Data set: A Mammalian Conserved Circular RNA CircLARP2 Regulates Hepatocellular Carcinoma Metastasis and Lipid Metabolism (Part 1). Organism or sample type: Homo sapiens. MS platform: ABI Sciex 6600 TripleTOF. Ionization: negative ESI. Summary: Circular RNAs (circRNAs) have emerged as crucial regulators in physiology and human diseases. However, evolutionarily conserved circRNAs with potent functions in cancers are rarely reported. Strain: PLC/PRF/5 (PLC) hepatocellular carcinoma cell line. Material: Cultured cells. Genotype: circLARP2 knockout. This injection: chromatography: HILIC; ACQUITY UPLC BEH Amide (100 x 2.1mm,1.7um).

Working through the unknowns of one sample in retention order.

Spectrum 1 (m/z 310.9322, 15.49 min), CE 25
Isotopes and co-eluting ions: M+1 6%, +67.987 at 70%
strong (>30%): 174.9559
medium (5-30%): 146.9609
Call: Reads as inorganic or metal-containing ion.

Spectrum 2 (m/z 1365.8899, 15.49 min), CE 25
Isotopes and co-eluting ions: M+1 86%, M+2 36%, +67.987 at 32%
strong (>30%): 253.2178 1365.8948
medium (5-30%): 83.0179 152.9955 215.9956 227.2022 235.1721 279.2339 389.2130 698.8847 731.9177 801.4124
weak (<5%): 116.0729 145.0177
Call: Tentatively the lipid CL 64:4 (C73H134O17P2, [M+Na-2H]-). This ion alone may not settle the call.
Assigned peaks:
227.2022 C14H27O2-
253.2178 C16H29O2-
279.2339 C18H31O2-
389.2130 C26H29O3-
1365.8948 C73H132NaO17P2- (precursor)

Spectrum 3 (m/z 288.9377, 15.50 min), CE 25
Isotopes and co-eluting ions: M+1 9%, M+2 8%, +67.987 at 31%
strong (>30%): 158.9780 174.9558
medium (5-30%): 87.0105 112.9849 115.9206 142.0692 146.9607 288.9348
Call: Reads as inorganic or metal-containing ion.

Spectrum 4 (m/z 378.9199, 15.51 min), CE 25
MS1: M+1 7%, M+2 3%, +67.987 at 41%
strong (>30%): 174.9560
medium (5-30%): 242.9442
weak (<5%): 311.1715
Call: Reads as inorganic or metal-containing ion.

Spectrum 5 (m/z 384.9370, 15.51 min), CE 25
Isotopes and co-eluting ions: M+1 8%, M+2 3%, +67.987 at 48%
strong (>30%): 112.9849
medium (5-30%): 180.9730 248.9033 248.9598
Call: Probably not a sample metabolite as such: salt cluster ion, C6O6F9Na2-.

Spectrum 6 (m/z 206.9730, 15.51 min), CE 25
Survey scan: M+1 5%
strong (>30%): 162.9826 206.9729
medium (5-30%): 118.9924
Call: Reads as inorganic or metal-containing ion.

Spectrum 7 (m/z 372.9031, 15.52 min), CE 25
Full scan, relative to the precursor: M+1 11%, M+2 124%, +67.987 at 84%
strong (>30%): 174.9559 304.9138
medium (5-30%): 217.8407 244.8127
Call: Reads as inorganic or metal-containing ion.

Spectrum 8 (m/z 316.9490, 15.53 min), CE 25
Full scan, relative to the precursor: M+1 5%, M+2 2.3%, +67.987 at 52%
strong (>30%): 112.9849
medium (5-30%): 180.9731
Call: Reads as inorganic or metal-containing ion.

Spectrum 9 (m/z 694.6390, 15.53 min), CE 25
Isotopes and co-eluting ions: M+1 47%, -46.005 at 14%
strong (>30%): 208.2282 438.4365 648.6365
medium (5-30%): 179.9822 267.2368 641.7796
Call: The ion is C43H84NO5-. This scan alone may not settle the call.

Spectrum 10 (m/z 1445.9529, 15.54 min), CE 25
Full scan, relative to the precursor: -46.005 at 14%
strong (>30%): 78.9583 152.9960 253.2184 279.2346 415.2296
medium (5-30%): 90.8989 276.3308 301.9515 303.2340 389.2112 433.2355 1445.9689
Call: Ion formula probably C81H139O17P2-.
Assigned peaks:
152.9960 C3H6O5P-
253.2184 C16H29O2-
279.2346 C18H31O2-
303.2340 C20H31O2-
389.2112 C19H34O6P-
415.2296 C28H31O3-
1445.9689 C81H139O17P2- (precursor)

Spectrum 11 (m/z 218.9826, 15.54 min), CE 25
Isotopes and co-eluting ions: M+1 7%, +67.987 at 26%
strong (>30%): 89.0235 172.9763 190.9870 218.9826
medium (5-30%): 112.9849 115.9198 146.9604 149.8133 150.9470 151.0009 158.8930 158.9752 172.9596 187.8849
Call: Reads as inorganic or metal-containing ion.

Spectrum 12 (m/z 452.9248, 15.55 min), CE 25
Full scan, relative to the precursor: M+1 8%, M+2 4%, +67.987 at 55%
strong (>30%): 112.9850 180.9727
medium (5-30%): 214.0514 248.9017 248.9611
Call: Reads as inorganic or metal-containing ion.

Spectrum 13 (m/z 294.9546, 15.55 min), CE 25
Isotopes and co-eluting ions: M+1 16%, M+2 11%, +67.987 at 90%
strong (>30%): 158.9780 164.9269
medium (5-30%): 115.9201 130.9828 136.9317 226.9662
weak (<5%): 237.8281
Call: Reads as inorganic or metal-containing ion.

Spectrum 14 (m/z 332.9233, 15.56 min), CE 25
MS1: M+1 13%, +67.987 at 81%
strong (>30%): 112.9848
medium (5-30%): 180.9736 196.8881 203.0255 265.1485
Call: Reads as inorganic or metal-containing ion. This scan alone may not settle the call.

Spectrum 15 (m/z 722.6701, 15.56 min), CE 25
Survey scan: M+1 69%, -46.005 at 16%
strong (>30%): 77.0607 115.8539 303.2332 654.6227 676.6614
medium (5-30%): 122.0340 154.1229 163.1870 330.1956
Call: Ion formula probably C45H88NO5-.

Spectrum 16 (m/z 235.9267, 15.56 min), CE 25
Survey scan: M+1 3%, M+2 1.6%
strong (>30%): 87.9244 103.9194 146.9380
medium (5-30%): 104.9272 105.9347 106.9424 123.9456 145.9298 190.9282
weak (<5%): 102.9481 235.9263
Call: Reads as inorganic or metal-containing ion.

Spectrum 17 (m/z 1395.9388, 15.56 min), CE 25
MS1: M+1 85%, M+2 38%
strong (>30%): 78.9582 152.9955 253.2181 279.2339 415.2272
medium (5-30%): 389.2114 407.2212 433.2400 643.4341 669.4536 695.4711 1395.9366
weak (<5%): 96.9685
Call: Ion formula probably C77H137O17P2-.
Assigned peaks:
152.9955 C3H6O5P-
253.2181 C16H29O2-
279.2339 C18H31O2-
389.2114 C19H34O6P-
407.2212 C19H36O7P-
415.2272 C21H36O6P-
433.2400 C28H33O4-
1395.9366 C77H137O17P2- (precursor)

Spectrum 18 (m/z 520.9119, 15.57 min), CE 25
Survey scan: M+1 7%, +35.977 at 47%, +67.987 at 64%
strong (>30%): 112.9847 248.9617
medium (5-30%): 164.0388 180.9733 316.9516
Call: Reads as inorganic or metal-containing ion.

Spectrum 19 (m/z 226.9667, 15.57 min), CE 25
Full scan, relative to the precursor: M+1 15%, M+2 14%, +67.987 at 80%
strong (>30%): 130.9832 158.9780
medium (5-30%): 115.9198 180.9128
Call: Reads as inorganic or metal-containing ion.

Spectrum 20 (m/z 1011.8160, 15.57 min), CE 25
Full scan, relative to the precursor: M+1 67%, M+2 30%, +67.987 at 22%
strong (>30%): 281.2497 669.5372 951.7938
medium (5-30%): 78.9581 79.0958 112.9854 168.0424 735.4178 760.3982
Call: Ion formula probably C58H112N2O9P-.
Chance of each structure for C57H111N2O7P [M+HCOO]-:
CCCCCCC=CCCCCCCCCCC(=O)OC(C=CCCCCCCCCCCCCC)C(COP(=O)([O-])OCC[N+](C)(C)C)NC(=O)CCCCCCCCCCCCCCC (16%)
CCCCCCC=CCCCCCCCCCC(=O)OC(C=CCCCCCCCCCCC)C(COP(=O)([O-])OCC[N+](C)(C)C)NC(=O)CCCCCCCCCCCCCCCCC (8%)
something else (76%)
Assigned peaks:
168.0424 C8H8O4-•
281.2497 C18H33O2-
669.5372 C38H74N2O5P-
951.7938 C56H108N2O7P-

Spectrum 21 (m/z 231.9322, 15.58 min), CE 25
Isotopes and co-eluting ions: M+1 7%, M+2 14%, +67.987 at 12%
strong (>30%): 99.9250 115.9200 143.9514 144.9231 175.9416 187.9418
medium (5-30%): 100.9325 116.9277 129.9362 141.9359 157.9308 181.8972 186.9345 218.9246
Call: Reads as inorganic or metal-containing ion.

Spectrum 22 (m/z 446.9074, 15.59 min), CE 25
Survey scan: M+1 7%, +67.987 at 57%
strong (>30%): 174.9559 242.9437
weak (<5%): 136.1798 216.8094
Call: Reads as inorganic or metal-containing ion. This scan alone may not settle the call.

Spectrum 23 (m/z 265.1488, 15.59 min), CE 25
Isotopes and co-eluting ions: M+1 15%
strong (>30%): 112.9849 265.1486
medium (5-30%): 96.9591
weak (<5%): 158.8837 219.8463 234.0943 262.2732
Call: Ion formula probably C12H25O4S-.

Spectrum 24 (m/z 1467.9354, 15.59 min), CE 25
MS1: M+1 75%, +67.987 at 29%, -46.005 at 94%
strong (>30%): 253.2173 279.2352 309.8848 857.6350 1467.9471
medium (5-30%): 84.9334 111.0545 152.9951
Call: Ion formula probably C83H137O17P2-. This scan alone may not settle the call.

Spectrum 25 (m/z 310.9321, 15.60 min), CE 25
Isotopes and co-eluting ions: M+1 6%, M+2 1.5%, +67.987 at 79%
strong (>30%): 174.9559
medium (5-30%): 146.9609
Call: Reads as inorganic or metal-containing ion.

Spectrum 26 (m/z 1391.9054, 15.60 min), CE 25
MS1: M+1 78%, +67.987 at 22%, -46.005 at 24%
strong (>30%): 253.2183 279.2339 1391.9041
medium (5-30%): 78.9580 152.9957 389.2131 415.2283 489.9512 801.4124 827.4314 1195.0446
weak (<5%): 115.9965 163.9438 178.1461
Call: Ion formula probably C77H133O17P2-. This scan alone may not settle the call.
Assigned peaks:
152.9957 C3H6O5P-
253.2183 C16H29O2-
279.2339 C18H31O2-
389.2131 C26H29O3-
415.2283 C28H31O3-
1391.9041 C77H133O17P2- (precursor)

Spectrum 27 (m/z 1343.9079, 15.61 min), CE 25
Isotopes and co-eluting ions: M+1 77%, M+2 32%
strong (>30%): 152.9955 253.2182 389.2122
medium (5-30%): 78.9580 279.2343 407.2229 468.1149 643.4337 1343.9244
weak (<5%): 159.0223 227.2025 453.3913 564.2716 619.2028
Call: Ion C73H133O17P2-, likely [M-H]- of C73H134O17P2; structure open. Class: Glycerophospholipids.
Assigned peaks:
152.9955 C3H6O5P-
159.0223 C6H8O3P-
227.2025 C14H27O2-
253.2182 C16H29O2-
279.2343 C18H31O2-
389.2122 C19H34O6P-

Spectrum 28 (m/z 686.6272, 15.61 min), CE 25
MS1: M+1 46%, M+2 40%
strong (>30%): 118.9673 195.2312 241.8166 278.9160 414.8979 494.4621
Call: Reads as inorganic or metal-containing ion.

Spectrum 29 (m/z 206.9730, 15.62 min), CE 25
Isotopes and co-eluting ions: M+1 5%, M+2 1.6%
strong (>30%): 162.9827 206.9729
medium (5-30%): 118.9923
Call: Reads as inorganic or metal-containing ion.
